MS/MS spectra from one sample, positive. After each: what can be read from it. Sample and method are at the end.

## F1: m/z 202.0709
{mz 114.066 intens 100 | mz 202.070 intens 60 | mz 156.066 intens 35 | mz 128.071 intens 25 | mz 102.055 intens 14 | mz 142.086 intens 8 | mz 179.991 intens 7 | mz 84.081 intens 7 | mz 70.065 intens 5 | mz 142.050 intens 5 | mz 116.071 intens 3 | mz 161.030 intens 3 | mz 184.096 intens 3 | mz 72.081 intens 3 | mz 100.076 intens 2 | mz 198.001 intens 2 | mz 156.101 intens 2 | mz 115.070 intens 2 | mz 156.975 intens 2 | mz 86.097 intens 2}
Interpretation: Composition C8H12NO5+; not identified further. tR 0.3 min.

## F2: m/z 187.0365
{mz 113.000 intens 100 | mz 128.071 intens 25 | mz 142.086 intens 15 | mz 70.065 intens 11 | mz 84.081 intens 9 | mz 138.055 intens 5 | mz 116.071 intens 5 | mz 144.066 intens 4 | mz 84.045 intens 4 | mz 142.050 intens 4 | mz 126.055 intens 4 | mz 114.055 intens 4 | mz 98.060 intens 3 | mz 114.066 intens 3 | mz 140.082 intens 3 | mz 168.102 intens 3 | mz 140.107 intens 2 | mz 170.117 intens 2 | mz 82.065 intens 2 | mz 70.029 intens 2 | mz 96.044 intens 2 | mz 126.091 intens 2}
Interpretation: By mass alone: 70.065 C4H8N+. tR 0.3 min.

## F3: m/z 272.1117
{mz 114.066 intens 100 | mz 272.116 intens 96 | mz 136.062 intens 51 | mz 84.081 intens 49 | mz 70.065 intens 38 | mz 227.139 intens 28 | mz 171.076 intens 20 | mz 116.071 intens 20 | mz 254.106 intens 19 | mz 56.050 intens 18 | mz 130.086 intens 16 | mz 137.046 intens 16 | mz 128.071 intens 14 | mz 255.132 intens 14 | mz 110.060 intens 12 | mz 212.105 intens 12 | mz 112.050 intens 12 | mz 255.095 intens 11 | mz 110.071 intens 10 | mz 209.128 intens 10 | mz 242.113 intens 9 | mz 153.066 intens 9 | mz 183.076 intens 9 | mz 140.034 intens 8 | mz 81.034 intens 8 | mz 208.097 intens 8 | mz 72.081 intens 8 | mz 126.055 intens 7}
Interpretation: Precursor loses C6H10O5 to 110.060. By mass alone: 153.066 C7H9N2O2+, 140.034 C6H6NO3+, 136.062 C5H6N5+, 130.086 C6H12NO2+, 128.071 C6H10NO2+, 126.055 C6H8NO2+, 116.071 C5H10NO2+, 114.066 C4H8N3O+, 112.050 C4H6N3O+, 110.071 C5H8N3+, 110.060 C6H8NO+, 84.081 C5H10N+, 81.034 C5H5O+, 72.081 C4H10N+, 70.065 C4H8N+, 56.050 C3H6N+. Ranked ion formulas (unconfirmed): C6H19N5O5P+ (score 0.11, explains 75%). tR 0.3 min.

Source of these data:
Sample origin: Mus musculus
MS platform: Q Exactive
Preparation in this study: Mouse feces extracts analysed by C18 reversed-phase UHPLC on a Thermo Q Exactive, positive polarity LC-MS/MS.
Medium: normal chow diet
Material: feces
Genotype: wild type
Dataset: SEED - Fpr1
Tags: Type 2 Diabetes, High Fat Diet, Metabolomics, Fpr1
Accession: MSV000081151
